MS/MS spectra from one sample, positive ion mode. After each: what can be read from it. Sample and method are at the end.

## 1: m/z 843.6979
433.3441 100
451.3547 28
283.2648 28 C18H35O2+
434.3475 27
309.2819 17
452.3598 11
841.6038 9
284.2675 7
435.3508 5
285.2793 4 C18H37O2+
Annotation: Best ion formula, uncertain: C58H92NaO2+. This scan alone may not settle the call. tR 9.6 min.

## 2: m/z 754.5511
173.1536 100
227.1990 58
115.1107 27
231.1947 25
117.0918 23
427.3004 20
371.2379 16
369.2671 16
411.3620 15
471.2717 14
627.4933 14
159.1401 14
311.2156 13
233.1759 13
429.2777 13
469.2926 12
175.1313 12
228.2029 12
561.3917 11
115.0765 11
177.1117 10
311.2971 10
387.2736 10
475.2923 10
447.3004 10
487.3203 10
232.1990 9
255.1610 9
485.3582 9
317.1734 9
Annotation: Low-mass fragments fit 117.0918 C6H13O2+, 115.0765 C6H11O2+. tR 9.3 min.

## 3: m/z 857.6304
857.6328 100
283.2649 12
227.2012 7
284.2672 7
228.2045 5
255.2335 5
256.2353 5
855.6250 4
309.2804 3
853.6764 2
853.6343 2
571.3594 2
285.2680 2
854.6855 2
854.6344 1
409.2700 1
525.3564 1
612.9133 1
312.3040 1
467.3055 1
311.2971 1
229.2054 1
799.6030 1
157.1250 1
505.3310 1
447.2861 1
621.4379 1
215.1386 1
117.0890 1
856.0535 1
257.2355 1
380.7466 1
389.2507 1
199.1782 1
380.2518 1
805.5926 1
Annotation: [M+Na]+ of C46H90O12; a weak lead is CCCCCCCCCCCCCCCC(=O)OCCOCCOCCOCCOCCOCCOCCOCCOCCOC(=O)CCCCCCCCCCC or something close to it. tR 9.6 min.

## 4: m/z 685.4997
401.2307 100 C22H34NaO5+
685.5016 64 precursor
402.2318 32
399.2166 27 C22H32NaO5+
683.4850 26
403.2451 17 C22H36NaO5+
173.1544 14 C10H21O2+
373.1993 8
400.2229 5
167.1066 5 C10H15O2+
175.1363 5
429.2813 5 C21H42NaO7+
371.2383 5
679.4605 4
681.7652 4
Annotation: Best ion formula, uncertain: C40H70NaO7+. tR 9.3 min.

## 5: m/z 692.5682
255.2329 100 C16H31O2+
227.2014 93 C14H27O2+
199.1701 22 C12H23O2+
256.2379 14
283.2642 14 C18H35O2+
228.2038 13
690.5170 13
284.2698 11
689.5021 10
311.2963 7 C20H39O2+
200.1726 5
692.5730 5 precursor
317.1713 5
279.1526 5
377.2305 4 C22H33O5+
Annotation: Likely formula C38H74O9 ([M+NH4]+, ion C38H78NO9+). tR 9.3 min.
Chance of each structure for C38H74O9 [M+NH4]+: CCCCCCCCCCCCCC(=O)OCCOCCOCCOCCOCCOCCOC(=O)CCCCCCCCCCC (in silico), p=22%; none of these, p=78%

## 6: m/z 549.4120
263.1619 100 C14H24NaO3+
547.4291 21
264.1644 17
355.2859 8 C21H39O4+
155.1435 5 C10H19O+
546.5966 5
549.4078 4 precursor
547.5965 4
Annotation: Likely formula C31H58O6 ([M+Na]+, ion C31H58NaO6+). Class: Glycerolipids. tR 9.5 min.

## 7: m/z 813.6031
813.6039 100 precursor
227.2013 9 C14H27O2+
173.1535 8 C10H21O2+
309.2790 7 C20H37O2+
811.5767 6
228.2040 6
284.2669 5
283.2634 5 C18H35O2+
529.3467 3
311.2956 3 C20H39O2+
255.2307 2 C16H31O2+
199.1690 2 C12H23O2+
657.5026 2
231.1944 2 C13H27O3+
256.2375 2
312.2996 2
501.2821 2
529.3148 2
115.1119 1 C7H15O+
285.2741 1
310.2838 1
177.1120 1
345.2004 1
531.3645 1
810.5383 1
499.2610 1
289.2320 1
429.2826 1
502.2836 1
371.2417 1
117.0909 1 C6H13O2+
221.1418 1
503.2866 1
403.2439 1
796.5599 1
365.1884 1
Annotation: Likely formula C44H86O11 ([M+Na]+, ion C44H86NaO11+). Another ion of the same compound would help confirm this. tR 9.6 min.

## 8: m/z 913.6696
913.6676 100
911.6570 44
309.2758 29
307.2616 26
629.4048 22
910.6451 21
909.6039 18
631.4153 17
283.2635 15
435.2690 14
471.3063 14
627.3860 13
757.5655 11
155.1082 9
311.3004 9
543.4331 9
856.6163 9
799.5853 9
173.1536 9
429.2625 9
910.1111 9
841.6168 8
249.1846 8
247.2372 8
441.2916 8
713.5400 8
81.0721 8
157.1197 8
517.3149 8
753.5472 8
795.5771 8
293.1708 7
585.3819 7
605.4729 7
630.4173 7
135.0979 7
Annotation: Best ion formula, uncertain: C50H98KO11+. Another ion of the same compound would help confirm this. tR 9.8 min.

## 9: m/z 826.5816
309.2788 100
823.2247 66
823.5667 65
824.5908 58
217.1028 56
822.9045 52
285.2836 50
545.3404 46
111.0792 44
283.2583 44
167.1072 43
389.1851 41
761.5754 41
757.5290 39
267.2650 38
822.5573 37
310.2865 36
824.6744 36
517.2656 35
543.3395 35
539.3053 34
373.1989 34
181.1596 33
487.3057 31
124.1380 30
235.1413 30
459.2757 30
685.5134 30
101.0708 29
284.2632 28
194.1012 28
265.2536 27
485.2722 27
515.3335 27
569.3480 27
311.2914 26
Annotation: Low-mass fragments fit 101.0708 C4H9N2O+. tR 9.5 min.

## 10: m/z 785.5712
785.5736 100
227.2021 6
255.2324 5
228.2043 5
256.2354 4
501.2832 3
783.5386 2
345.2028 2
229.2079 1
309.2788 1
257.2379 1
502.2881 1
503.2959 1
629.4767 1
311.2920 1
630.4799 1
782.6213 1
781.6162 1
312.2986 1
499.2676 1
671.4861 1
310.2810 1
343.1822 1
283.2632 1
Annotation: Best ion formula, uncertain: C42H82NaO11+. Another ion of the same compound would help confirm this. tR 9.2 min.

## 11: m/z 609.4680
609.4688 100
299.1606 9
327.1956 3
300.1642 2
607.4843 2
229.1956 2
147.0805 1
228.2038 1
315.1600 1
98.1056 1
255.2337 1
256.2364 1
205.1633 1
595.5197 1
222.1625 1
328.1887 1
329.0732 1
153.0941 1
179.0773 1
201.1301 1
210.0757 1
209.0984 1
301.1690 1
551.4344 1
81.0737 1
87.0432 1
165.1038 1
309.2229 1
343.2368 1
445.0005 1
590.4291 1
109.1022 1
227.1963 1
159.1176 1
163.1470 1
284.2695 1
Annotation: Low-mass fragments fit 159.1176 C12H15+, 109.1022 C8H13+, 87.0432 C4H7O2+. tR 9.4 min.

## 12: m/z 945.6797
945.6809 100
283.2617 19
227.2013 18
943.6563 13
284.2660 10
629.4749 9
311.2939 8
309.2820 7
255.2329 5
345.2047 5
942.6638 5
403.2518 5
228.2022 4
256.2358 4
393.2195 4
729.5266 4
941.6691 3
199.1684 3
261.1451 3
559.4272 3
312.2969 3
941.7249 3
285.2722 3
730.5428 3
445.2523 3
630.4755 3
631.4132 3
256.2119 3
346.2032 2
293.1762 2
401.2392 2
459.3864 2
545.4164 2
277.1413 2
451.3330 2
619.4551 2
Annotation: Composition C50H98NaO14+; not identified further. Another ion of the same compound would help confirm this. tR 9.5 min.

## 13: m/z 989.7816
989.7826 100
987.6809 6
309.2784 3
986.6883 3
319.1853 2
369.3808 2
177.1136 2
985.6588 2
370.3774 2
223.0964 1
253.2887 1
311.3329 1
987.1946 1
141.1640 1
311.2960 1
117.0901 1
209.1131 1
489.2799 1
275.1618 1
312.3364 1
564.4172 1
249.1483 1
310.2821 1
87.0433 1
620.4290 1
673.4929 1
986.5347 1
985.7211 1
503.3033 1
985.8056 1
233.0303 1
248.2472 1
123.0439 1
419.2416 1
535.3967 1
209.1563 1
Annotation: Low-mass fragments fit 141.1640 C10H21+, 87.0433 C4H7O2+. tR 9.2 min.

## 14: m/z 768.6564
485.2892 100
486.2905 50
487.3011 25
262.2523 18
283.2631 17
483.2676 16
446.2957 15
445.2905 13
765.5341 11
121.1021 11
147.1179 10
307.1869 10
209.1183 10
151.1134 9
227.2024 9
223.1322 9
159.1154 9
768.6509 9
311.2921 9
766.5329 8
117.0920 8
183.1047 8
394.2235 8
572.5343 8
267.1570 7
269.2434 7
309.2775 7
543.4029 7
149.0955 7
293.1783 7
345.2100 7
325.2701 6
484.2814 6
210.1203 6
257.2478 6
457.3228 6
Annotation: Composition C42H90NO10+; not identified further. This scan alone may not settle the call. Much of the strong signal is not assigned to this ion. tR 9.5 min.

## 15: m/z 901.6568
901.6582 100 precursor
283.2635 15 C18H35O2+
227.2007 10 C14H27O2+
284.2666 8
255.2314 8 C16H31O2+
228.2038 5
899.6214 5
256.2355 5
899.6644 4
309.2766 3 C18H38NaO2+
898.7034 3
897.7053 2
285.2681 2
257.2386 2
310.2820 1
177.1163 1
229.2060 1
281.2495 1
133.0869 1
365.1929 1
685.5009 1
786.5419 1
617.4304 1
311.2953 1 C20H39O2+
291.1571 1
291.2593 1
209.1161 1
205.0830 1
333.1896 1
443.3514 1
193.1207 1 C10H18NaO2+
239.1453 1
538.3547 1
744.8558 1
529.3239 1 C24H49O12+
645.4592 1
Annotation: [M+Na]+ of C48H94O13; a weak lead is CCCCCCCCCCCCCCCC(=O)OCCOCCOCCOCCOCCOCCOCCOCCOCCOCCOC(=O)CCCCCCCCCCC or something close to it. Another ion of the same compound would help confirm this. tR 9.5 min.

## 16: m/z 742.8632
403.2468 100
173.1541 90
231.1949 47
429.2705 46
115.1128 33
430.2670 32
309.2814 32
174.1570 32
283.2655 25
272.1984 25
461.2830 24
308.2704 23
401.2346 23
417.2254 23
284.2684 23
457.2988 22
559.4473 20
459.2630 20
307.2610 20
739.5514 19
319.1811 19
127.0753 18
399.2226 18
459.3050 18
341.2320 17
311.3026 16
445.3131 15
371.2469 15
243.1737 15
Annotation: Low-mass fragments fit 173.1541 C10H21O2+, 115.1128 C7H15O+. tR 9.8 min.

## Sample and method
Source: Homo sapiens
MS platform: maXis
Material: hand skin swab
Method: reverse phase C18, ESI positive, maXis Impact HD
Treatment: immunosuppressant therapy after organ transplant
Clinical group: transplant recipients, chronic illness
Extract: methanol 100%
Side: Right
Time: lab visit
Study: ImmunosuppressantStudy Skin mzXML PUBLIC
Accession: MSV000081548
